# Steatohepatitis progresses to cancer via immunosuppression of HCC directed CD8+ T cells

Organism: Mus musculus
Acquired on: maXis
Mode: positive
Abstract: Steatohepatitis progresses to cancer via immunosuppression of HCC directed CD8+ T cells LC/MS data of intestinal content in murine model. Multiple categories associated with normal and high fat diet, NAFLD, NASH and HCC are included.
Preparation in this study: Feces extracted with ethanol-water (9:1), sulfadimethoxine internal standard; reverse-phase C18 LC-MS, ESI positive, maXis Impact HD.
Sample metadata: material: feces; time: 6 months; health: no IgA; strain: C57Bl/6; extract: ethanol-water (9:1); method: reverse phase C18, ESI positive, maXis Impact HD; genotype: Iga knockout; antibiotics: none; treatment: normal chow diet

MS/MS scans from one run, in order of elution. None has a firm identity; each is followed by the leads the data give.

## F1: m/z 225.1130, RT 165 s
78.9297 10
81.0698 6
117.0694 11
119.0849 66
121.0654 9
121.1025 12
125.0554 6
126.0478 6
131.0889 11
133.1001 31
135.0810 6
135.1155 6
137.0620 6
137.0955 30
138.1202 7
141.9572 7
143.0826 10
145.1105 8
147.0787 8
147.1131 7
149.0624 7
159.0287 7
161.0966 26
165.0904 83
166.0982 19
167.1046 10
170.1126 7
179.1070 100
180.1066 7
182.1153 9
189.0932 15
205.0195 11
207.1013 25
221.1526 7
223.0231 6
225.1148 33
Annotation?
Ion C12H17O4+, likely [M+H]+ of C12H16O4; structure open.
Peak formulas, by exact mass: m/z 207.1013 C12H15O3+; m/z 179.1070 C11H15O2+; m/z 166.0982 C10H14O2+•; m/z 165.0904 C10H13O2+; m/z 161.0966 C11H13O+; m/z 137.0955 C9H13O+; m/z 135.0810 C9H11O+; m/z 133.1001 C10H13+; m/z 121.0654 C8H9O+; m/z 119.0849 C9H11+; m/z 117.0694 C9H9+; m/z 81.0698 C6H9+

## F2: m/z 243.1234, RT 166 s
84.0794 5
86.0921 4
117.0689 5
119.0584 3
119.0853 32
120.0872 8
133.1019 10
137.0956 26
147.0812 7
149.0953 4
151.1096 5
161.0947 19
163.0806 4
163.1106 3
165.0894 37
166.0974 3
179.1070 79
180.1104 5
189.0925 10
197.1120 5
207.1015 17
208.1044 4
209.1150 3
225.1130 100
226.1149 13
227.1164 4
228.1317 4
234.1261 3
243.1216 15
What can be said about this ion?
Composition C12H19O5+; not identified further. This ion alone may not settle the call.

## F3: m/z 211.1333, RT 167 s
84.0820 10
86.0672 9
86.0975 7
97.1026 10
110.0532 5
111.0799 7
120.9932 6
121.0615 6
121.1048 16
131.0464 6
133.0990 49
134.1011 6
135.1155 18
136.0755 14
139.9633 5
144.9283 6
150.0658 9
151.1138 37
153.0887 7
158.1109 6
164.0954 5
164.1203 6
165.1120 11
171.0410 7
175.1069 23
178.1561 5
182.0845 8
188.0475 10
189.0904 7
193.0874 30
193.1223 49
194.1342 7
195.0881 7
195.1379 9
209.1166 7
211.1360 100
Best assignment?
Precursor loses H2O to 193.1223. Small ions: 136.0755 C8H10NO+. Formula: undetermined. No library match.

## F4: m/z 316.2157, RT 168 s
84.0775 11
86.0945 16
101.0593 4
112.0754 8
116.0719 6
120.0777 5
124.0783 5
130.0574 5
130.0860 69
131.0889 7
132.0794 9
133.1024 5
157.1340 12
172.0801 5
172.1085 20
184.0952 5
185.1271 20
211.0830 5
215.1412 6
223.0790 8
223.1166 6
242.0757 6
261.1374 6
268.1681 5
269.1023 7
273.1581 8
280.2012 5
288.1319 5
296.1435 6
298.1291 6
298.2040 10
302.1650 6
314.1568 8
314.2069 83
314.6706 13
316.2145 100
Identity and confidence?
Precursor loses H2O to 298.2040. Small ions: 112.0754 C6H10NO+, 101.0593 C5H9O2+. Formula: undetermined. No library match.

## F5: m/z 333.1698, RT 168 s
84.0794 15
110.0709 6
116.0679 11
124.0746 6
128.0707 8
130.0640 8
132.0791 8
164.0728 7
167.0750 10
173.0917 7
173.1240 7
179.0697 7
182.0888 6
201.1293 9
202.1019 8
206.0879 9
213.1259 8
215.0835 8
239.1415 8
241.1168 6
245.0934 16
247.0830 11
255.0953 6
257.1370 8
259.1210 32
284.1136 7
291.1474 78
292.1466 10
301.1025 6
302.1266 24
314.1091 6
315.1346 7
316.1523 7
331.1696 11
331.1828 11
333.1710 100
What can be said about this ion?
Precursor loses CH5N to 302.1266. Small ions: 173.0917 C7H13N2O3+, 128.0707 C6H10NO2+, 110.0709 C5H8N3+. Formula: undetermined. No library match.

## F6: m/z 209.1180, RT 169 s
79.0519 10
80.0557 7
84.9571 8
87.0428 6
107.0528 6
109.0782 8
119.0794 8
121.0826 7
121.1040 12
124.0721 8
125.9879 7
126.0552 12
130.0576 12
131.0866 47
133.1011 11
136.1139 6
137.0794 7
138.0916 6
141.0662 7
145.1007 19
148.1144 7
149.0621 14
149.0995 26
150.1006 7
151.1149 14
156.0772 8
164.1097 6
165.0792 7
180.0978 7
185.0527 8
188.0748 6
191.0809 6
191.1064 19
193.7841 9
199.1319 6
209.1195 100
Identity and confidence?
Precursor loses H2O to 191.1064, CH2O2 + H2O to 145.1007. Small ions: 145.1007 C11H13+, 138.0916 C8H12NO+, 133.1011 C10H13+. Formula: undetermined. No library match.

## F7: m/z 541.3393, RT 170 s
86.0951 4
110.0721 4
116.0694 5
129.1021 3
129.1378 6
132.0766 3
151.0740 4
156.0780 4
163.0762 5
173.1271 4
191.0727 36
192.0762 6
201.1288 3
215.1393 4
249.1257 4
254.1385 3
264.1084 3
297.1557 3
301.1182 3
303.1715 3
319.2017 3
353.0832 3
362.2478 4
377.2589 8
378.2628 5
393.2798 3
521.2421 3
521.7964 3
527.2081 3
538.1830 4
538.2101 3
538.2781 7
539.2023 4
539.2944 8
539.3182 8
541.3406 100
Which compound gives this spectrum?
Small ions: 129.1378 C7H17N2+, 129.1021 C6H13N2O+. Formula: undetermined. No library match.

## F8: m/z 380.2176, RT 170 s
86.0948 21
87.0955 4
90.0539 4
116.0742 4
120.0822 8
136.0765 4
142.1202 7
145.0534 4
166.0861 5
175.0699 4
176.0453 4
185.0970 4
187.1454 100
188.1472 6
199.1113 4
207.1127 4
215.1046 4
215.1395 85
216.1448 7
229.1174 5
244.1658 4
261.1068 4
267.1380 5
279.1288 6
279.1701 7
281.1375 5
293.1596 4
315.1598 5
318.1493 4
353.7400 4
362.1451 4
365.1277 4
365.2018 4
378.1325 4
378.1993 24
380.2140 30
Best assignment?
Composition C19H30N3O5+; not identified further. A better scan would help confirm this.

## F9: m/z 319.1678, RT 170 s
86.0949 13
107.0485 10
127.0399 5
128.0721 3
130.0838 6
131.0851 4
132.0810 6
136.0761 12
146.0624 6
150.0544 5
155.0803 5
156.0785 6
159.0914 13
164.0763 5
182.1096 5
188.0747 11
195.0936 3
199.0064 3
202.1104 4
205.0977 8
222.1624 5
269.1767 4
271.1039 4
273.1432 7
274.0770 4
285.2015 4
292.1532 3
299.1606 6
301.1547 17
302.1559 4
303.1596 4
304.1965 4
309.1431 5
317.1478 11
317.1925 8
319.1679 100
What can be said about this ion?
Precursor loses H2O to 301.1547, HF to 299.1606. Small ions: 159.0914 C10H11N2+, 132.0810 C9H10N+, 131.0851 C10H11+. Formula: undetermined. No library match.

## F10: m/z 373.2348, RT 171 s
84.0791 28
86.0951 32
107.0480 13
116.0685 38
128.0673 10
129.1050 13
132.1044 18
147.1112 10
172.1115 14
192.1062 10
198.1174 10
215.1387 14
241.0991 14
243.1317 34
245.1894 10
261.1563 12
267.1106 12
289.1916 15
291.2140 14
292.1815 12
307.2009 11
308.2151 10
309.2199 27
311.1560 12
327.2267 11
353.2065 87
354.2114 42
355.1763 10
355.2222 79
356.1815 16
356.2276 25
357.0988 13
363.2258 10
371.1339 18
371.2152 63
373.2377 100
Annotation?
Precursor loses H2O to 355.2222, CH2O2 to 327.2267. Small ions: 172.1115 C12H14N+. Formula: undetermined. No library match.

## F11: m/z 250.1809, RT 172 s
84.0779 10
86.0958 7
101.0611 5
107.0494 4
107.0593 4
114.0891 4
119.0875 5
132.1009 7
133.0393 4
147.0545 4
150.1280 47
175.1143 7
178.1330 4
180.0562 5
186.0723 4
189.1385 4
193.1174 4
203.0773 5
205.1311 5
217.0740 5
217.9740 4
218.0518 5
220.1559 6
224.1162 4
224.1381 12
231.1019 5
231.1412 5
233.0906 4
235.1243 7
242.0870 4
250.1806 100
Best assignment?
Ion C15H24NO2+, likely [M+H]+ of C15H23NO2; structure open.

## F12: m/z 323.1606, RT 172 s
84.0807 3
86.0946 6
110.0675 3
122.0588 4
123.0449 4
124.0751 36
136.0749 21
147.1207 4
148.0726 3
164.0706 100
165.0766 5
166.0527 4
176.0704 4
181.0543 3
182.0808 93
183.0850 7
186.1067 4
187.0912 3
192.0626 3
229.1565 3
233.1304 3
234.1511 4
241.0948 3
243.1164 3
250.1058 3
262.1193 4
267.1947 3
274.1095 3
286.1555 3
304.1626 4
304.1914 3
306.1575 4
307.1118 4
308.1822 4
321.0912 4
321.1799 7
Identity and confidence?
Best ion formula, uncertain: C16H23N2O5+.
Peak formulas, by exact mass: m/z 182.0808 C9H12NO3+; m/z 164.0706 C9H10NO2+; m/z 136.0749 C8H10NO+; m/z 124.0751 C7H10NO+

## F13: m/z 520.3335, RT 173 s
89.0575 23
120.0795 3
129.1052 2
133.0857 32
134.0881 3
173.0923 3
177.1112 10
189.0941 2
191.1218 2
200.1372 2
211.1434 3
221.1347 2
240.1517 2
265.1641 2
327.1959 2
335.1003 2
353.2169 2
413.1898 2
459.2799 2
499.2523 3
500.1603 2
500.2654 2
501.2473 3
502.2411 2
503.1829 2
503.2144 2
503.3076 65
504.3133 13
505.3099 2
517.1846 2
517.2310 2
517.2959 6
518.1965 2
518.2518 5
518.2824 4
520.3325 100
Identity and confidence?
[M+NH4]+ of C22H46O12, probably undecaethylene glycol, OCCOCCOCCOCCOCCOCCOCCOCCOCCOCCOCCO. A better scan would help confirm this.
Chance of each structure for C22H46O12 [M+NH4]+: undecaethylene glycol, OCCOCCOCCOCCOCCOCCOCCOCCOCCOCCOCCO 0.75; not listed 0.25
Peak formulas, by exact mass: m/z 520.3325 C22H50NO12+ precursor; m/z 503.3076 C22H47O12+; m/z 177.1112 C8H17O4+; m/z 133.0857 C6H13O3+

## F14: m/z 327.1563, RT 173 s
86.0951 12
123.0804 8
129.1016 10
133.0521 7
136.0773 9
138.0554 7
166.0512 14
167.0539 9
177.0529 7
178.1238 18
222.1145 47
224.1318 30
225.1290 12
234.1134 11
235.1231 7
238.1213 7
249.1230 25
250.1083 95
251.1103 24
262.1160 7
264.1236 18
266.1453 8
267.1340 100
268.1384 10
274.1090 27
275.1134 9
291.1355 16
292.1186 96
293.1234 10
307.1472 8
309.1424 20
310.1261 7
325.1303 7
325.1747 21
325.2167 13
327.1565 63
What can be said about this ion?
Composition C15H23N2O6+; not identified further. A better scan would help confirm this.

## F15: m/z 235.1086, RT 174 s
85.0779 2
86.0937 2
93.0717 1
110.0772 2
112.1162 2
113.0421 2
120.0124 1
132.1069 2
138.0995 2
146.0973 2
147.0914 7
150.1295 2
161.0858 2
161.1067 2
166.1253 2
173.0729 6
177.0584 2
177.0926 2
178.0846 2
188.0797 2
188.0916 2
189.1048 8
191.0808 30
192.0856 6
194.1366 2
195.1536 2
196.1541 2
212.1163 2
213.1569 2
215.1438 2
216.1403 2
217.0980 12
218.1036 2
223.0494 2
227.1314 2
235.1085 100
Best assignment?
Ion C12H15N2O3+, likely [M+H]+ of C12H14N2O3; structure open.
Peak formulas, by exact mass: m/z 235.1085 C12H15N2O3+ precursor; m/z 191.0808 C10H11N2O2+; m/z 161.1067 C10H13N2+; m/z 147.0914 C9H11N2+

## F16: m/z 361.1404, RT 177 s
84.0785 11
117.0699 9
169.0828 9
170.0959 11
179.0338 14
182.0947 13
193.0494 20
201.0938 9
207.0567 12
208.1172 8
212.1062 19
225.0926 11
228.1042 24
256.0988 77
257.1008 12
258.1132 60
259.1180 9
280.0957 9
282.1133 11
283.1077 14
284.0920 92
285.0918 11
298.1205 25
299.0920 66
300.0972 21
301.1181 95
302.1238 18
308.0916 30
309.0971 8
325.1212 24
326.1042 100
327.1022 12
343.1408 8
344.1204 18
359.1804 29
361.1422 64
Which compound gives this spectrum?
Precursor loses C2H4O2 to 301.1181. Small ions: 170.0959 C12H12N+, 117.0699 C9H9+. Formula: undetermined. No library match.
